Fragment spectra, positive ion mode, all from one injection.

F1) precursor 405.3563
{89.059,1.00|133.086,0.63|137.096,0.41 = C9H13O+|195.122,0.27 = C8H19O5+|71.085,0.24 = C5H11+|139.111,0.22 = C9H15O+|109.101,0.20 = C8H13+|123.117,0.19 = C9H15+|387.360,0.17|85.101,0.17 = C6H13+|107.070,0.15 = C4H11O3+|137.132,0.13 = C10H17+|179.142,0.13 = C12H19O+|151.096,0.12 = C6H15O4+|121.101,0.12 = C9H13+|263.237,0.12|111.117,0.12 = C8H15+|235.204,0.12|177.111,0.12|57.070,0.12 = C4H9+|95.085,0.11 = C7H11+|97.101,0.11 = C7H13+|151.148,0.11 = C11H19+|261.220,0.11|69.069,0.11 = C5H9+|135.116,0.11 = C10H15+|319.298,0.10 = C22H39O+|151.112,0.10 = C10H15O+}
Identity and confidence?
Tentatively 2-[2-[2-(2-pentadecoxyethoxy)ethoxy]ethoxy]ethanol, CCCCCCCCCCCCCCCOCCOCCOCCOCCO or a related isomer (C23H48O5, [M+H]+). A better scan would help confirm this. Confidence 0.64. Eluted at 657 s.
Structure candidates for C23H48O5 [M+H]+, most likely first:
- 2-[2-[2-(2-pentadecoxyethoxy)ethoxy]ethoxy]ethanol, CCCCCCCCCCCCCCCOCCOCCOCCOCCO, p=0.64
- other, p=0.36

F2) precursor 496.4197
{133.085,1.00|89.059,0.88|177.111,0.29|283.174,0.28 = C12H27O7+|239.148,0.08 = C10H23O6+|195.122,0.08 = C8H19O5+|85.101,0.08 = C6H13+|107.070,0.07 = C4H11O3+|71.085,0.06 = C5H11+|130.086,0.04|57.070,0.04}
Annotation?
Ion C26H58NO7+, likely [M+NH4]+ of C26H54O7; structure open. Likely class: Organooxygen compounds. Confidence 0.90. Eluted at 643 s.
Structure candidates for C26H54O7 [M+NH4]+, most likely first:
- 3,6,9,12,15,18-Hexaoxadotriacontan-1-ol, CCCCCCCCCCCCCCOCCOCCOCCOCCOCCOCCO, p=0.30
- CCCCCCCCCCCCC(C)OCCOCCOCCOCCOCCOCCO (in silico), p=0.07
- other, p=0.63

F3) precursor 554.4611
{89.059,1.00|133.085,0.91|177.111,0.22|85.101,0.20 = C6H13+|71.085,0.17 = C5H11+|107.069,0.09 = C4H11O3+|57.070,0.08 = C4H9+|130.085,0.06|117.091,0.06 = C6H13O2+|87.044,0.06 = C4H7O2+|97.100,0.05 = C7H13+|73.064,0.05 = C4H9O+|327.200,0.05 = C14H31O8+|111.116,0.05 = C8H15+|283.176,0.04|83.085,0.04 = C6H11+|151.096,0.03|125.132,0.03}
Annotation?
Tentatively CCCCCCCCCCCCCCCOCCOCCOCCOCCOCCOCCOCCO or a related isomer (C29H60O8, [M+NH4]+). Likely class: Organooxygen compounds. Confidence 0.63. Eluted at 655 s.
Structure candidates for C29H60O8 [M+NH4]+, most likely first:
- CCCCCCCCCCCCCCCOCCOCCOCCOCCOCCOCCOCCO, p=0.63
- other, p=0.37

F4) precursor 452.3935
{89.059,1.00|133.085,0.99|239.148,0.50 = C10H23O6+|177.111,0.19|151.096,0.12 = C6H15O4+|85.101,0.11 = C6H13+|195.122,0.11 = C8H19O5+|71.086,0.10 = C5H11+|107.070,0.09 = C4H11O3+|416.358,0.06|130.085,0.05|197.839,0.05|83.085,0.04|304.108,0.04|57.070,0.04}
Identity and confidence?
Likely CCCCCCCCCCCCCCOCCOCCOCCOCCOCCO or a close isomer (C24H50O6, [M+NH4]+). Likely class: Organooxygen compounds. Confidence 0.73. Eluted at 643 s.
Structure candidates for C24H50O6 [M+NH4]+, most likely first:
- CCCCCCCCCCCCCCOCCOCCOCCOCCOCCO, p=0.73
- other, p=0.27

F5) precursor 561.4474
{501.427,1.00 = C31H58NaO3+|487.409,0.74 = C30H56NaO3+|503.405,0.42 = C30H56NaO4+|543.467,0.28|459.385,0.17|457.401,0.16 = C29H54NaO2+|473.394,0.14 = C29H54NaO3+|109.101,0.11 = C8H13+|499.443,0.08|134.131,0.05|445.368,0.04|83.085,0.04 = C6H11+|70.079,0.04|359.292,0.04|431.395,0.04|414.760,0.04|161.968,0.04|95.085,0.04|148.894,0.04|243.170,0.04|59.025,0.03}
Which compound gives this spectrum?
Ion formula probably C33H62NaO5+. Confidence 0.58. Eluted at 677 s.

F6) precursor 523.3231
{463.302,1.00 = C25H44NaO6+|523.322,0.55 = C27H48NaO8+ precursor|365.265,0.28 = C20H38NaO4+|464.305,0.26|403.281,0.19 = C23H40NaO4+|381.299,0.18 = C23H41O4+|181.047,0.08 = C7H10NaO4+|159.065,0.06 = C7H11O4+|366.269,0.06|404.284,0.05|382.303,0.04|305.245,0.04|265.252,0.03}
What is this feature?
Tentatively 2,3-diacetyloxypropyl 12-acetyloxyoctadecanoate, CCCCCCC(CCCCCCCCCCC(=O)OCC(COC(C)=O)OC(C)=O)OC(C)=O or a related isomer (C27H48O8, [M+Na]+). Confidence 0.52. Eluted at 649 s.
Structure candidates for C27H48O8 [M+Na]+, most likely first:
- 2,3-diacetyloxypropyl 12-acetyloxyoctadecanoate, CCCCCCC(CCCCCCCCCCC(=O)OCC(COC(C)=O)OC(C)=O)OC(C)=O, p=0.37
- 1,3-diacetyloxypropan-2-yl 12-acetyloxyoctadecanoate, CCCCCCC(CCCCCCCCCCC(=O)OC(COC(C)=O)COC(C)=O)OC(C)=O, p=0.07
- CCCCCCCC(CCCCCCCCCC(=O)OCC(COC(C)=O)OC(C)=O)OC(C)=O, p=0.06
- 2,3-diacetyloxypropyl 3-acetyloxyoctadecanoate, CCCCCCCCCCCCCCCC(CC(=O)OCC(COC(C)=O)OC(C)=O)OC(C)=O, p=0.03
- other, p=0.47

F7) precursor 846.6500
{173.153,1.00 = C10H21O2+|117.090,0.64 = C6H13O2+|115.111,0.58 = C7H15O+|59.050,0.20 = C3H7O+|97.101,0.11 = C7H13+|115.075,0.10 = C6H11O2+|805.211,0.06|199.963,0.06|313.193,0.06|366.452,0.06|815.411,0.06|124.867,0.06|161.869,0.06|273.272,0.06|564.669,0.06|139.945,0.05|101.096,0.05 = C6H13O+|175.986,0.05|727.650,0.05|327.727,0.05|106.961,0.05|61.950,0.05|65.971,0.05|61.990,0.04}
What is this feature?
Ion C43H92NO14+, likely [M+NH4]+ of C43H88O14; structure open. Likely class: Organooxygen compounds. Confidence 0.80. Eluted at 650 s.
Structure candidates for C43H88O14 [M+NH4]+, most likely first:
- CCCCOCC(C)OCC(C)OCC(C)OCC(C)OCC(C)OCC(C)OCC(C)OCC(C)OCC(C)OCC(C)OCC(C)OCC(C)OCC(C)O (in silico), p=0.17
- CCCCOC(C)COC(C)COC(C)COC(C)COC(C)COC(C)COC(C)COC(C)COC(C)COC(C)COC(C)COC(C)COC(C)CO, p=0.09
- other, p=0.74

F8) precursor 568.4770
{89.059,1.00|133.085,0.84|177.111,0.24|85.101,0.19 = C6H13+|71.085,0.19 = C5H11+|97.101,0.08 = C7H13+|107.070,0.08 = C4H11O3+|111.116,0.07 = C8H15+|73.064,0.06 = C4H9O+|83.085,0.06 = C6H11+|117.090,0.05 = C6H13O2+|57.070,0.05 = C4H9+|130.085,0.05|87.044,0.05 = C4H7O2+|99.116,0.04|327.200,0.04}
What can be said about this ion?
Tentatively CCCCCCCCCCCCCCCCOCCOCCOCCOCCOCCOCCOCCO or a related isomer (C30H62O8, [M+NH4]+). Likely class: Organooxygen compounds. Confidence 0.67. Eluted at 668 s.
Structure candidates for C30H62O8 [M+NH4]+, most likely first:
- CCCCCCCCCCCCCCCCOCCOCCOCCOCCOCCOCCOCCO, p=0.67
- other, p=0.33

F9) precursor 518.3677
{518.372,1.00 = C27H52NO8+ precursor|159.065,0.27 = C7H11O4+|381.299,0.17 = C23H41O4+|230.219,0.08|73.100,0.08 = C5H13+|392.736,0.07|74.076,0.07|109.103,0.07|362.241,0.07|155.832,0.07|273.099,0.07|118.012,0.07|52.015,0.06}
Best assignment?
Ion formula probably C27H52NO8+. A better scan would help confirm this. Confidence 0.69. Eluted at 650 s.

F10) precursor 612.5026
{89.059,1.00|133.085,0.89|177.111,0.23|85.101,0.21 = C6H13+|71.085,0.17 = C5H11+|107.070,0.09 = C4H11O3+|117.090,0.08 = C6H13O2+|57.070,0.07 = C4H9+|97.101,0.07 = C7H13+|111.116,0.06 = C8H15+|73.064,0.06 = C4H9O+|130.085,0.05|87.043,0.05 = C4H7O2+|99.116,0.04 = C7H15+|83.085,0.04 = C6H11+|151.095,0.03|95.085,0.03}
What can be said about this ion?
Tentatively CCCCCCCCCCCCCCCCOCCOCCOCCOCCOCCOCCOCCOCCO or a related isomer (C32H66O9, [M+NH4]+). Likely class: Organooxygen compounds. Confidence 0.69. Eluted at 667 s.
Structure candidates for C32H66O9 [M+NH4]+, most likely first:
- CCCCCCCCCCCCCCCCOCCOCCOCCOCCOCCOCCOCCOCCO, p=0.69
- other, p=0.31

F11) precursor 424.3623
{133.085,1.00|89.059,0.98|239.148,0.34 = C10H23O6+|85.101,0.17 = C6H13+|177.112,0.16|218.059,0.15|297.006,0.14|71.085,0.12 = C5H11+|151.096,0.12 = C6H15O4+|195.122,0.09 = C8H19O5+|204.044,0.09|107.070,0.09 = C4H11O3+|407.334,0.07 = C22H47O6+|285.007,0.07|325.038,0.07|130.086,0.07|57.070,0.07 = C4H9+|311.022,0.06|339.053,0.05|205.051,0.05|97.100,0.05 = C7H13+|353.071,0.04|109.101,0.04|111.116,0.04|399.115,0.04}
Annotation?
Likely Laureth-5, CCCCCCCCCCCCOCCOCCOCCOCCOCCO or a close isomer (C22H46O6, [M+NH4]+). Confidence 0.78. Eluted at 655 s.
Structure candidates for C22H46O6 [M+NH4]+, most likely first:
- Laureth-5, CCCCCCCCCCCCOCCOCCOCCOCCOCCO, p=0.78
- other, p=0.22

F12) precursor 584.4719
{133.085,1.00 = C6H13O3+|89.059,0.96 = C4H9O2+|177.112,0.23 = C8H17O4+|85.101,0.11 = C6H13+|71.085,0.08 = C5H11+|107.070,0.07 = C4H11O3+|130.086,0.06|371.225,0.05|87.044,0.05 = C4H7O2+|117.091,0.04|283.177,0.04|57.070,0.03|327.203,0.03}
What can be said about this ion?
Tentatively CCCCCCCCCCCCCCOCCOCCOCCOCCOCCOCCOCCOCCO or a related isomer (C30H62O9, [M+NH4]+). Likely class: Organooxygen compounds. Confidence 0.63. Eluted at 641 s.
Structure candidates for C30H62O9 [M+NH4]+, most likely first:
- CCCCCCCCCCCCCCOCCOCCOCCOCCOCCOCCOCCOCCO, p=0.63
- other, p=0.37

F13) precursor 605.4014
{605.401,1.00 = C33H58NaO8+ precursor|475.337,0.40 = C27H48NaO5+|349.161,0.33 = C17H26NaO6+|447.307,0.25 = C25H44NaO5+|545.453,0.17|453.356,0.12 = C27H49O5+|153.052,0.09 = C6H10NaO3+|487.411,0.09|181.083,0.08 = C8H14NaO3+|425.325,0.07 = C25H45O5+|531.439,0.06|587.477,0.04|473.391,0.04|95.085,0.03 = C7H11+|159.100,0.03|489.347,0.03|503.401,0.03|327.178,0.03 = C17H27O6+|547.457,0.03|375.320,0.03|433.361,0.03|433.291,0.02 = C24H42NaO5+|405.332,0.02 = C24H46NaO3+|461.318,0.02|193.082,0.02 = C9H14NaO3+|123.040,0.02|335.144,0.02|69.045,0.02}
Annotation?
Ion formula probably C33H58NaO8+. Eluted at 674 s.

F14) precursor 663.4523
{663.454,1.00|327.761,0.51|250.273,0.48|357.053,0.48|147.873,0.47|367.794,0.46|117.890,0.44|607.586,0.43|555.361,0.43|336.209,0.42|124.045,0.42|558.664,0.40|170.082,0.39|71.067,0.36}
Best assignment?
Ion formula probably C42H64O4P+. A better scan would help confirm this. Eluted at 662 s.

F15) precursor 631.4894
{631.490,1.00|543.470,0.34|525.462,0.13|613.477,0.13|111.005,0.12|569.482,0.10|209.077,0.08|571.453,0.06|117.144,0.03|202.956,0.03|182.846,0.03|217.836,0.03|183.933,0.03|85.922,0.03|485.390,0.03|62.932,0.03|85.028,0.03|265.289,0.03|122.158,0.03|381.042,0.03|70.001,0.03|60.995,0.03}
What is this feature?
Ion formula probably C37H68NaO6+. A better scan would help confirm this. Eluted at 677 s.

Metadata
MS platform: LTQ Orbitrap Elite
Run type: standard
Material: sea spray aerosol on filter
Data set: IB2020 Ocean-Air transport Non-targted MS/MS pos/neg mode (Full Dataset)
